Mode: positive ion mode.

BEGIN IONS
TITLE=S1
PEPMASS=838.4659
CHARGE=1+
70.0654 100 C4H8N+
72.0810 22 C4H10N+
84.0445 15 C4H6NO+
86.0965 27 C5H12N+
155.0814 16 C7H11N2O2+
169.1335 95 C9H17N2O+
197.1284 43 C10H17N2O2+
212.1030 14 C9H14N3O3+
215.1391 44 C10H19N2O3+
230.1136 11 C9H16N3O4+
240.0979 14 C10H14N3O4+
258.1082 16 C10H16N3O5+
272.1601 11 C12H22N3O4+
338.1340 11 C15H20N3O6+
END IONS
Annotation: [M+H]+ of C38H63N9O12; a weak lead is CC(C)CC(NC(=O)C(NC(=O)C1CCCN1C(=O)C(CCC(=O)O)NC(=O)C(N)CCC(N)=O)C(C)C)C(=O)NCC(=O)N1CCCC1C(=O)NC(C(=O)O)C(C)C or something close to it. Class: Polypeptides. (p = 0.52). Retention time: 250 s.
Possible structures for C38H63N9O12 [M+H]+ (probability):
- CC(C)CC(NC(=O)C(NC(=O)C1CCCN1C(=O)C(CCC(=O)O)NC(=O)C(N)CCC(N)=O)C(C)C)C(=O)NCC(=O)N1CCCC1C(=O)NC(C(=O)O)C(C)C, p=34%
- something else, p=66%

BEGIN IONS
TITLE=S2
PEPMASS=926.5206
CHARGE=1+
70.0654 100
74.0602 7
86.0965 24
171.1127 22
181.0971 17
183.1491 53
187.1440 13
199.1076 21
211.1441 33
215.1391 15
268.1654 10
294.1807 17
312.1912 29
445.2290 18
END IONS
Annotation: Fragments with one fitting formula: 171.1127 C8H15N2O2+, 86.0965 C5H12N+, 74.0602 C3H8NO+, 70.0654 C4H8N+. Possible markers: 86.0965 (leucine or isoleucine immonium), 70.0654 (proline immonium). Retention time: 251 s.

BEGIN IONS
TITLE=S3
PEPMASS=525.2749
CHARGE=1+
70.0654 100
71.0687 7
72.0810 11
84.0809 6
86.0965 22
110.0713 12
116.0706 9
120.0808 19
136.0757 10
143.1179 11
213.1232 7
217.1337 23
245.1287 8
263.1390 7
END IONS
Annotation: Fragments with one fitting formula: 143.1179 C7H15N2O+, 136.0757 C8H10NO+, 120.0808 C8H10N+, 116.0706 C5H10NO2+, 110.0713 C5H8N3+, 86.0965 C5H12N+, 84.0809 C5H10N+, 72.0810 C4H10N+, 70.0654 C4H8N+. Possible markers: 120.0808 (phenylalanine immonium), 86.0965 (leucine or isoleucine immonium), 70.0654 (proline immonium). Retention time: 259 s.

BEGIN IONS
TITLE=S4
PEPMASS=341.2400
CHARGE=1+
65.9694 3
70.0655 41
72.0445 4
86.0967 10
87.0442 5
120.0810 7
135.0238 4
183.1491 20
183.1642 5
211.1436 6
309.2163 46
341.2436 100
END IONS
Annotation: Fragments with one fitting formula: 120.0810 C8H10N+, 87.0442 C4H7O2+, 86.0967 C5H12N+, 72.0445 C3H6NO+, 70.0655 C4H8N+. Possible markers: 86.0967 (leucine or isoleucine immonium), 70.0655 (proline immonium). Retention time: 327 s.

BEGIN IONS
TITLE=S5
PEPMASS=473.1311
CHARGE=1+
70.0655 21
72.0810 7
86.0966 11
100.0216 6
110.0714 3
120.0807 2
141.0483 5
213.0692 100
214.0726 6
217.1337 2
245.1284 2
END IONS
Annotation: Fragments with one fitting formula: 86.0966 C5H12N+, 72.0810 C4H10N+, 70.0655 C4H8N+. Possible markers: 70.0655 (proline immonium). Formula candidates: C22H25N4O4S2+ (score 0.21, explains 90%). Retention time: 326 s.

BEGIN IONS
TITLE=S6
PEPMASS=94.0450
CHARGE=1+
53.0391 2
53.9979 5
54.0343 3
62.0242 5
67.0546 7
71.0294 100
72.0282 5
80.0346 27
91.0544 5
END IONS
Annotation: Unknown. Retention time: 313 s.

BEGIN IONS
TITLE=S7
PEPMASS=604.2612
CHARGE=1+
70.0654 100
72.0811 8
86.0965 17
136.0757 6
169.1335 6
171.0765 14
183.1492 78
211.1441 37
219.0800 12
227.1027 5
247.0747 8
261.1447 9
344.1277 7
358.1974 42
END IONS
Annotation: Fragments with one fitting formula: 171.0765 C7H11N2O3+, 169.1335 C9H17N2O+, 136.0757 C8H10NO+, 86.0965 C5H12N+, 72.0811 C4H10N+, 70.0654 C4H8N+. Possible markers: 86.0965 (leucine or isoleucine immonium), 70.0654 (proline immonium). Formula candidates: C28H38N5O10+ (score 0.12, explains 94%). Retention time: 225 s.

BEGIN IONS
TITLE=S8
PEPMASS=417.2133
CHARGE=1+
70.0655 100 C4H8N+
72.0811 5 C4H10N+
86.0965 13 C5H12N+
116.0706 39 C5H10NO2+
120.0808 32 C8H10N+
127.0866 8 C6H11N2O+
155.0816 24 C7H11N2O2+
173.0922 57 C7H13N2O3+
217.1338 26 C13H17N2O+
245.1285 15 C14H17N2O2+
263.1391 6 C14H19N2O3+
270.1447 42 C12H20N3O4+
302.1495 7 C16H20N3O3+
417.2131 20 C21H29N4O5+ precursor
END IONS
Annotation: [M+H]+ of C21H28N4O5; a weak lead is NC(Cc1ccccc1)C(=O)N1CCCC1C(=O)NCC(=O)N1CCCC1C(=O)O or something close to it. Class: Polypeptides. (p = 0.59). Retention time: 228 s.
Possible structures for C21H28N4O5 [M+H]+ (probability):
- NC(Cc1ccccc1)C(=O)N1CCCC1C(=O)NCC(=O)N1CCCC1C(=O)O, p=59%
- something else, p=41%

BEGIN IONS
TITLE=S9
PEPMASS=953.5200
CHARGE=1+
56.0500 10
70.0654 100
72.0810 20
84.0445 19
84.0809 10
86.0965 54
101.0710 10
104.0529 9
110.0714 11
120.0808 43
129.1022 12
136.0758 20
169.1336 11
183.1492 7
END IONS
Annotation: Fragments with one fitting formula: 169.1336 C9H17N2O+, 136.0758 C8H10NO+, 129.1022 C6H13N2O+, 120.0808 C8H10N+, 110.0714 C5H8N3+, 101.0710 C4H9N2O+, 86.0965 C5H12N+, 84.0809 C5H10N+, 84.0445 C4H6NO+, 72.0810 C4H10N+, 70.0654 C4H8N+, 56.0500 C3H6N+. Possible markers: 136.0758 (tyrosine immonium), 120.0808 (phenylalanine immonium), 86.0965 (leucine or isoleucine immonium). Retention time: 332 s.

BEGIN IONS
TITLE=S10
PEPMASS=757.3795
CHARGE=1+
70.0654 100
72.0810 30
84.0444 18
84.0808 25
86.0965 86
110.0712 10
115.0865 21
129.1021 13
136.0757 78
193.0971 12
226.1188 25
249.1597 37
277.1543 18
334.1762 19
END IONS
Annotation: Fragments with one fitting formula: 136.0757 C8H10NO+, 129.1021 C6H13N2O+, 115.0865 C5H11N2O+, 110.0712 C5H8N3+, 86.0965 C5H12N+, 84.0808 C5H10N+, 84.0444 C4H6NO+, 72.0810 C4H10N+, 70.0654 C4H8N+. Possible markers: 136.0757 (tyrosine immonium), 86.0965 (leucine or isoleucine immonium), 84.0808 (lysine or pipecolate immonium). Retention time: 258 s.

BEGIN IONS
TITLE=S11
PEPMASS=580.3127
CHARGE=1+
70.0654 10 C4H8N+
72.0810 20 C4H10N+
86.0964 4 C5H12N+
116.0705 43 C5H10NO2+
120.0807 100 C8H10N+
187.1075 21 C8H15N2O3+
219.1491 4
247.1438 4
267.1487 55 C17H19N2O+
268.1521 5
295.1435 53 C18H19N2O2+
296.1465 5
318.1808 6 C17H24N3O3+
394.2121 19 C23H28N3O3+
END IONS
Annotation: [M+H]+ of C31H41N5O6; probably CC(NC(=O)C(NC(=O)C(Cc1ccccc1)NC(=O)C(N)Cc1ccccc1)C(C)C)C(=O)N1CCCC1C(=O)O or a near isomer. Class: Polypeptides. (p = 0.75). Retention time: 264 s.
Possible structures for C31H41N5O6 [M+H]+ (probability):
- CC(NC(=O)C(NC(=O)C(Cc1ccccc1)NC(=O)C(N)Cc1ccccc1)C(C)C)C(=O)N1CCCC1C(=O)O, p=75%
- something else, p=25%

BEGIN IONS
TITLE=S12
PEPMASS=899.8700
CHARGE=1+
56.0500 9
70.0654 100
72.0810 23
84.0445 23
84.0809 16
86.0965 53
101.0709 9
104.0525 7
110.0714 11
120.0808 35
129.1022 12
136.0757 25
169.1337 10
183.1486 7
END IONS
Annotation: Fragments with one fitting formula: 169.1337 C9H17N2O+, 136.0757 C8H10NO+, 129.1022 C6H13N2O+, 120.0808 C8H10N+, 110.0714 C5H8N3+, 101.0709 C4H9N2O+, 86.0965 C5H12N+, 84.0809 C5H10N+, 84.0445 C4H6NO+, 72.0810 C4H10N+, 70.0654 C4H8N+, 56.0500 C3H6N+. Possible markers: 136.0757 (tyrosine immonium), 120.0808 (phenylalanine immonium), 86.0965 (leucine or isoleucine immonium). Retention time: 328 s.

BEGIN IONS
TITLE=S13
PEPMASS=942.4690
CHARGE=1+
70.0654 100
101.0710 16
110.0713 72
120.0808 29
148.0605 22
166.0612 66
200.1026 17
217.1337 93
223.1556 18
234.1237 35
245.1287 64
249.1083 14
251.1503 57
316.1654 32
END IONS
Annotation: Fragments with one fitting formula: 148.0605 C5H10NO4+, 120.0808 C8H10N+, 110.0713 C5H8N3+, 101.0710 C4H9N2O+, 70.0654 C4H8N+. Possible markers: 120.0808 (phenylalanine immonium), 110.0713 (histidine immonium), 70.0654 (proline immonium). Retention time: 216 s.

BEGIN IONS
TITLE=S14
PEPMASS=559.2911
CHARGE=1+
70.0654 87 C4H8N+
86.0965 100 C5H12N+
104.0528 79 C4H10NS+
181.0971 14 C9H13N2O2+
183.1491 42 C10H19N2O+
200.1029 53 C8H14N3O3+
201.0869 39 C8H13N2O4+
201.1058 29 C9H17N2OS+
211.1441 15 C11H19N2O2+
218.1136 28 C8H16N3O4+
229.1005 19
339.2028 14 C16H27N4O4+
342.1848 38 C16H28N3O3S+
559.2908 14 C24H43N6O7S+ precursor
END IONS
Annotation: [M+H]+ of C24H42N6O7S; a weak lead is CCC(C)C(NC(=O)C1CCCN1C(=O)C(N)CCSC)C(=O)NC(CCC(N)=O)C(=O)NC(C)C(=O)O or something close to it. Class: Polypeptides. (p = 0.52). Retention time: 220 s.
Possible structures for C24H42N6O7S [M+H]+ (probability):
- CCC(C)C(NC(=O)C1CCCN1C(=O)C(N)CCSC)C(=O)NC(CCC(N)=O)C(=O)NC(C)C(=O)O, p=28%
- something else, p=72%

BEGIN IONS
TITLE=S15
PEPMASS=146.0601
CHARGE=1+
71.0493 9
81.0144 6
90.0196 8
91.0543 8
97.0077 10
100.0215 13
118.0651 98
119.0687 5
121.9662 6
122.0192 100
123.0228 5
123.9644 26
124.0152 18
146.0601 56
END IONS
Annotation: Ion formula C9H8NO+; adduct and structure open. Possibly formed in the source. Retention time: 321 s.

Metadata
Source given for the study: food fermentation metagenome
Mass spectrometer: Q Exactive
Preparation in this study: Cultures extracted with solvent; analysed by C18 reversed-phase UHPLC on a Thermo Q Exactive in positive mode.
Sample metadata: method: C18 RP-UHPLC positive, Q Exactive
Data set: cheese cultures - Jan 2018
